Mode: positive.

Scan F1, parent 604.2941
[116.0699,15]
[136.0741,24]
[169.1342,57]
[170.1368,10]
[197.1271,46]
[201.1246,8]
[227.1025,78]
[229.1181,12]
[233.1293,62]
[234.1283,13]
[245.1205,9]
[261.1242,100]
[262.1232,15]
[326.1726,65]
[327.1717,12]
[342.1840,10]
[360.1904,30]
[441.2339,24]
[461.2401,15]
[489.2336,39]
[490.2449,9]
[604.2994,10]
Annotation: [M+H]+ of C29H41N5O9; probably beta-casochemotide-1, CC(C)C(NC(=O)C1CCCN1C(=O)C(N)Cc1ccc(O)cc1)C(=O)NC(CCC(=O)O)C(=O)N1CCCC1C(=O)O or a near isomer. Class: Polypeptides. (p = 0.73). Elutes at 2.2 min.
Fragment ions: m/z 116.0699 C5H10NO2+; m/z 169.1342 C9H17N2O+; m/z 201.1246 C9H17N2O3+; m/z 227.1025 C10H15N2O4+; m/z 229.1181 C10H17N2O4+; m/z 233.1293 C13H17N2O2+; m/z 234.1283 C17H16N+; m/z 262.1232 C18H16NO+; m/z 489.2336 C24H33N4O7+; m/z 604.2994 precursor
Structure candidates for C29H41N5O9 [M+H]+, most likely first: beta-casochemotide-1, CC(C)C(NC(=O)C1CCCN1C(=O)C(N)Cc1ccc(O)cc1)C(=O)NC(CCC(=O)O)C(=O)N1CCCC1C(=O)O 0.73; not listed 0.27

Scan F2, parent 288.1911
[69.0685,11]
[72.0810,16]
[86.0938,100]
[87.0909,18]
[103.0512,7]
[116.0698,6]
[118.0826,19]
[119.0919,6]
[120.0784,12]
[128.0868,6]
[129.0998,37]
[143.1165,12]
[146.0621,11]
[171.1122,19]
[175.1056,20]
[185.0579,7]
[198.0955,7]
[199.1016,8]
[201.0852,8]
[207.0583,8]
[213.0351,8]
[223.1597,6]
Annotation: Composition C13H26N3O4+; not identified further. This scan alone may not settle the call. Elutes at 2.0 min.

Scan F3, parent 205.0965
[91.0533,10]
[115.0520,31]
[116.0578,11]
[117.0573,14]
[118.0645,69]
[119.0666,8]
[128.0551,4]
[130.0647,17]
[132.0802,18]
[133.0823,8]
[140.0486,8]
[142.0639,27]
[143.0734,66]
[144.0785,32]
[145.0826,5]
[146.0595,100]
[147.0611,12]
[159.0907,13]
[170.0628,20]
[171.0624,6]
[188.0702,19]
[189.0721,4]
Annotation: [M+H]+ of C11H12N2O2, probably Tryptophan, NC(Cc1c[nH]c2ccccc12)C(=O)O. Class: Indoles and derivatives. (p = 0.72). Elutes at 1.4 min.
Fragment ions: m/z 91.0533 C7H7+; m/z 115.0520 C4H7N2O2+ (C7H6 lost); m/z 118.0645 C8H8N+ (C3H5NO2 lost); m/z 130.0647 C9H8N+ indolylmethyl (quinolinium); m/z 132.0802 C9H10N+ (C2H3NO2 lost); m/z 140.0486 C10H6N+ (CH7NO2 lost); m/z 142.0639 C10H8N+ (CH5NO2 lost); m/z 146.0595 C9H8NO+ (C2H5NO lost); m/z 159.0907 C10H11N2+ tryptophan immonium; m/z 188.0702 C11H10NO2+ (NH3 lost)
Structure candidates for C11H12N2O2 [M+H]+, most likely first: Tryptophan, NC(Cc1c[nH]c2ccccc12)C(=O)O 0.72; not listed 0.28

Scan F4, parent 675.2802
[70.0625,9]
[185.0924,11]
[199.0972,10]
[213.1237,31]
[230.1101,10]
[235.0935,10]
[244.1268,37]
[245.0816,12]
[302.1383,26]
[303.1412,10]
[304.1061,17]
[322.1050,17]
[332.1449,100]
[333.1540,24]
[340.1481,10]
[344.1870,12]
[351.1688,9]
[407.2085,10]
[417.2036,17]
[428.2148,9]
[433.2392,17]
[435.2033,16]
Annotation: C27H43N6O14+; most likely C27H42N6O14 as [M+H]+. No structure assigned. This scan alone may not settle the call. (p = 0.73). Elutes at 1.9 min.
Fragment ions: m/z 185.0924 C8H13N2O3+; m/z 213.1237 C10H17N2O3+
Structure candidates for C27H42N6O14 [M+H]+, most likely first: CC(C)C(NC(=O)C(CC(=O)O)NC(=O)C(N)CCC(=O)O)C(=O)N1CCCC1C(=O)NC(CO)C(=O)NC(CCC(=O)O)C(=O)O (in silico) 0.08; CC(C)C(NC(=O)C(CCC(=O)O)NC(=O)C(N)CC(=O)O)C(=O)N1CCCC1C(=O)NC(CO)C(=O)NC(CCC(=O)O)C(=O)O (in silico) 0.03; not listed 0.89

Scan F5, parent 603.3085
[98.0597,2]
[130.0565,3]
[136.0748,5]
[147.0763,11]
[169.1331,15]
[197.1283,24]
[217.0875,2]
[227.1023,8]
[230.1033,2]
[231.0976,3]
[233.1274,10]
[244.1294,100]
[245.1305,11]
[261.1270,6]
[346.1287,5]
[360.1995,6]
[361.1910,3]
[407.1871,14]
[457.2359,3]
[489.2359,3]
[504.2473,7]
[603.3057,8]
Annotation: [M+H]+ of C29H42N6O8; probably CC(C)C(N)C(=O)N1CCCC1C(=O)NC(Cc1ccc(O)cc1)C(=O)N1CCCC1C(=O)NC(CCC(N)=O)C(=O)O or a near isomer. Class: Polypeptides. (p = 0.77). Elutes at 2.0 min.
Fragment ions: m/z 136.0748 C8H10NO+; m/z 147.0763 C5H11N2O3+; m/z 169.1331 C9H17N2O+; m/z 197.1283 C10H17N2O2+; m/z 233.1274 C13H17N2O2+; m/z 244.1294 C10H18N3O4+; m/z 261.1270 C19H17O+; m/z 346.1287 C18H20NO6+; m/z 504.2473 C24H34N5O7+ (C5H9NO lost)
Structure candidates for C29H42N6O8 [M+H]+, most likely first: CC(C)C(N)C(=O)N1CCCC1C(=O)NC(Cc1ccc(O)cc1)C(=O)N1CCCC1C(=O)NC(CCC(N)=O)C(=O)O 0.77; not listed 0.23

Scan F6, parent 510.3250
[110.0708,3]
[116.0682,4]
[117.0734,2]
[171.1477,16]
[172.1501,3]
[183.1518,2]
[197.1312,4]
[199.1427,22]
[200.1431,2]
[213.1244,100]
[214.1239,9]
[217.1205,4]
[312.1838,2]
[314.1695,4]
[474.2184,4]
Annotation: [M+H]+ of C25H43N5O6; probably CC(C)C(N)C(=O)NC(C(=O)NC(C(=O)N1CCCC1C(=O)N1CCCC1C(=O)O)C(C)C)C(C)C or a near isomer. (p = 0.75). Elutes at 2.1 min.
Fragment ions: m/z 197.1312 C15H17+; m/z 213.1244 C10H17N2O3+; m/z 214.1239 C14H16NO+; m/z 314.1695 C14H24N3O5+
Structure candidates for C25H43N5O6 [M+H]+, most likely first: CC(C)C(N)C(=O)NC(C(=O)NC(C(=O)N1CCCC1C(=O)N1CCCC1C(=O)O)C(C)C)C(C)C 0.75; not listed 0.25

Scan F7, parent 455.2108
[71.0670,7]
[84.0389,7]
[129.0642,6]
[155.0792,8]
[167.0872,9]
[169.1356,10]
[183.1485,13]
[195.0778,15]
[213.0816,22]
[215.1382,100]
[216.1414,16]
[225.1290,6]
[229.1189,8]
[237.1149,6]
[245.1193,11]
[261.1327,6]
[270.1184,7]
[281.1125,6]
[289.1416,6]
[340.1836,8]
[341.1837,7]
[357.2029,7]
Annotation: Tentative composition C20H31N4O8+. This scan alone may not settle the call. (p = 0.72). Elutes at 2.0 min.
Fragment ions: m/z 129.0642 C5H9N2O2+; m/z 167.0872 C13H11+; m/z 183.1485 C10H19N2O+; m/z 195.0778 C9H11N2O3+; m/z 213.0816 C4H13N4O6+; m/z 215.1382 C10H19N2O3+; m/z 225.1290 C16H17O+; m/z 229.1189 C10H17N2O4+; m/z 270.1184 C9H20NO8+; m/z 281.1125 C13H17N2O5+; m/z 341.1837 C15H25N4O5+; m/z 357.2029 C17H29N2O6+ (C3H2N2O2 lost)
Structure candidates for C20H30N4O8 [M+H]+, most likely first: CC(C)C(NC(=O)C1CCCN1C(=O)C(CCC(=O)O)NC(=O)C1CCC(=O)N1)C(=O)O (in silico) 0.14; not listed 0.86

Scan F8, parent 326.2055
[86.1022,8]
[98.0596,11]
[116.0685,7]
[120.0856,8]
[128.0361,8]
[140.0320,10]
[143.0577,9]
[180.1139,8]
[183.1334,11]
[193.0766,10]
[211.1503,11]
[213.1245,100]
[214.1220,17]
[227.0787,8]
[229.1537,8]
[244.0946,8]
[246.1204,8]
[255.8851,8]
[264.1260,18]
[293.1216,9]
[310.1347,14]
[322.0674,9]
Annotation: Tentative composition C16H28N3O4+. (p = 0.58). Elutes at 0.6 min.
Fragment ions: m/z 98.0596 C5H8NO+; m/z 180.1139 C9H14N3O+; m/z 213.1245 C10H17N2O3+; m/z 214.1220 C14H16NO+; m/z 229.1537 C11H21N2O3+ (C5H7NO lost)
Structure candidates for C16H27N3O4 [M+H]+, most likely first: Ile-Pro-Pro, CCC(C)C(N)C(=O)N1CCCC1C(=O)N1CCCC1C(=O)O 0.22; Leu-Pro-Pro, CC(C)CC(N)C(=O)N1CCCC1C(=O)N1CCCC1C(=O)O 0.06; not listed 0.72

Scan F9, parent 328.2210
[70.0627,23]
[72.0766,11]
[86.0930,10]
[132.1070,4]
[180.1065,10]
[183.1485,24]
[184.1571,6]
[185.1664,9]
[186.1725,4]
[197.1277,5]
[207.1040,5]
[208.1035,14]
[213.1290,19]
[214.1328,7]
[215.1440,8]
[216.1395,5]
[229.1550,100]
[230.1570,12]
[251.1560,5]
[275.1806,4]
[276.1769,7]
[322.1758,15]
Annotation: C16H30N3O4+; most likely C16H29N3O4 as [M+H]+. No structure assigned. (p = 0.75). Elutes at 2.1 min.
Fragment ions: m/z 183.1485 C10H19N2O+; m/z 185.1664 C10H21N2O+; m/z 197.1277 C10H17N2O2+; m/z 213.1290 C15H17O+; m/z 215.1440 C15H19O+; m/z 216.1395 C14H18NO+; m/z 229.1550 C11H21N2O3+ (C5H9NO lost)
Structure candidates for C16H29N3O4 [M+H]+, most likely first: Diprotin B, CC(C)CC(NC(=O)C1CCCN1C(=O)C(N)C(C)C)C(=O)O 0.22; CCC(C)C(NC(=O)C1CCCN1C(=O)C(N)C(C)C)C(=O)O 0.16; Ile-Pro-Val, CCC(C)C(N)C(=O)N1CCCC1C(=O)NC(C(=O)O)C(C)C 0.04; not listed 0.58

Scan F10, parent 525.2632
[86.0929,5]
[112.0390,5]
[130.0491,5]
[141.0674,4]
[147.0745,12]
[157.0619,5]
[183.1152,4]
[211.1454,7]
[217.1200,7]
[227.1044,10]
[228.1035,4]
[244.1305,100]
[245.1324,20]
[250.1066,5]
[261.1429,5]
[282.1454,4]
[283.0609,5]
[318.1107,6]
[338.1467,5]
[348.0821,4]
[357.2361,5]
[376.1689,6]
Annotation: Tentative composition C23H37N6O8+. This scan alone may not settle the call. (p = 0.59). Elutes at 2.2 min.
Fragment ions: m/z 112.0390 C5H6NO2+; m/z 130.0491 C5H8NO3+; m/z 141.0674 C6H9N2O2+; m/z 157.0619 C6H9N2O3+; m/z 183.1152 C14H15+; m/z 211.1454 C11H19N2O2+; m/z 228.1035 C14H14NO2+; m/z 338.1467 C14H20N5O5+

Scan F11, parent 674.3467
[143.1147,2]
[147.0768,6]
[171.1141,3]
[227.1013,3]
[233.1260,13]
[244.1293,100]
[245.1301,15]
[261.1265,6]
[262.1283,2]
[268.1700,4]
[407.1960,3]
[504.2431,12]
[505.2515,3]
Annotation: Tentatively CC(N)C(=O)NC(C(=O)N1CCCC1C(=O)NC(Cc1ccc(O)cc1)C(=O)N1CCCC1C(=O)NC(CCC(N)=O)C(=O)O)C(C)C or a related isomer (C32H47N7O9, [M+H]+). (p = 0.50). Elutes at 2.1 min.
Fragment ions: m/z 147.0768 C5H11N2O3+; m/z 261.1265 C19H17O+
Structure candidates for C32H47N7O9 [M+H]+, most likely first: CC(N)C(=O)NC(C(=O)N1CCCC1C(=O)NC(Cc1ccc(O)cc1)C(=O)N1CCCC1C(=O)NC(CCC(N)=O)C(=O)O)C(C)C 0.50; not listed 0.50

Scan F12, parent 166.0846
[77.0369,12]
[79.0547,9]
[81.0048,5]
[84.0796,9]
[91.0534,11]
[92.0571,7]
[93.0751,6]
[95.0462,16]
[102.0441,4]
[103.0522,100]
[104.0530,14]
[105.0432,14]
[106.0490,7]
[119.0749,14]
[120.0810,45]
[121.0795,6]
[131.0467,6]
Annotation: [M+H]+ of C9H11NO2; best candidate, uncertain: Phenylalanine, NC(Cc1ccccc1)C(=O)O. Much of the strong signal is not assigned to this ion. Elutes at 0.6 min.

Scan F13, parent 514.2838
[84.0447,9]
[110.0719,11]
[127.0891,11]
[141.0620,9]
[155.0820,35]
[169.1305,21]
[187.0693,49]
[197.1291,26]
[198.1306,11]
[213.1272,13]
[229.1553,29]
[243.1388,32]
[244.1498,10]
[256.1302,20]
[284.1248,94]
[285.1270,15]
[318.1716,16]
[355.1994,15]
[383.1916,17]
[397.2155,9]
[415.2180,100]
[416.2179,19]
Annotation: Tentative composition C23H40N5O8+. This scan alone may not settle the call. (p = 0.73). Elutes at 2.2 min.
Fragment ions: m/z 84.0447 C4H6NO+; m/z 110.0719 C5H8N3+; m/z 155.0820 C7H11N2O2+; m/z 197.1291 C10H17N2O2+; m/z 213.1272 C15H17O+; m/z 229.1553 C11H21N2O3+; m/z 243.1388 C16H19O2+; m/z 284.1248 C12H18N3O5+; m/z 318.1716 C18H24NO4+; m/z 383.1916 C17H27N4O6+; m/z 415.2180 C18H31N4O7+ (C5H9NO lost)

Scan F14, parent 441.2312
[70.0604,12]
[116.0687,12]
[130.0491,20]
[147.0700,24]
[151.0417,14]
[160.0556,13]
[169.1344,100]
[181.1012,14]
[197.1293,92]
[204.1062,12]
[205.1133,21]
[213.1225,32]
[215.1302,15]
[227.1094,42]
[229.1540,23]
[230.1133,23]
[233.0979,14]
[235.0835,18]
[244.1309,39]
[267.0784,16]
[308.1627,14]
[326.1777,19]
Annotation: C20H33N4O7+; most likely C20H32N4O7 as [M+H]+. No structure assigned. This scan alone may not settle the call. (p = 0.72). Elutes at 1.8 min.
Fragment ions: m/z 130.0491 C5H8NO3+; m/z 169.1344 C9H17N2O+; m/z 181.1012 C14H13+; m/z 197.1293 C10H17N2O2+; m/z 213.1225 C10H17N2O3+; m/z 229.1540 C11H21N2O3+; m/z 230.1133 C9H16N3O4+; m/z 233.0979 C17H13O+; m/z 308.1627 C15H22N3O4+

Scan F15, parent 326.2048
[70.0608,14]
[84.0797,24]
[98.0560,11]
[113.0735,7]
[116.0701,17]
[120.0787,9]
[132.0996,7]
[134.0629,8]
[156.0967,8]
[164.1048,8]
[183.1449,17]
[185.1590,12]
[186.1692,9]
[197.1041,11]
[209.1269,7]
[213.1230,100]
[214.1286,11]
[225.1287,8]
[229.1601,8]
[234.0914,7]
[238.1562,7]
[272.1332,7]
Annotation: Tentative composition C16H28N3O4+. (p = 0.58). Elutes at 1.9 min.
Fragment ions: m/z 84.0797 C5H10N+; m/z 116.0701 C5H10NO2+; m/z 209.1269 C11H17N2O2+; m/z 213.1230 C10H17N2O3+; m/z 238.1562 C12H20N3O2+ (C4H8O2 lost)
Structure candidates for C16H27N3O4 [M+H]+, most likely first: Ile-Pro-Pro, CCC(C)C(N)C(=O)N1CCCC1C(=O)N1CCCC1C(=O)O 0.39; Leu-Pro-Pro, CC(C)CC(N)C(=O)N1CCCC1C(=O)N1CCCC1C(=O)O 0.11; not listed 0.50

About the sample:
Organism or sample type: Pseudomonas aeruginosa
Instrument: microTOF LC
Study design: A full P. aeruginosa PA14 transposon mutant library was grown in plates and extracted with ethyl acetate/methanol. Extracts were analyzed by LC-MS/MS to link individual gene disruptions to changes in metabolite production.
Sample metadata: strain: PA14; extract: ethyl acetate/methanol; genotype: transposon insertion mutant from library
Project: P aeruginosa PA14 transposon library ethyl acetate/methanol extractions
Keywords: proteomics
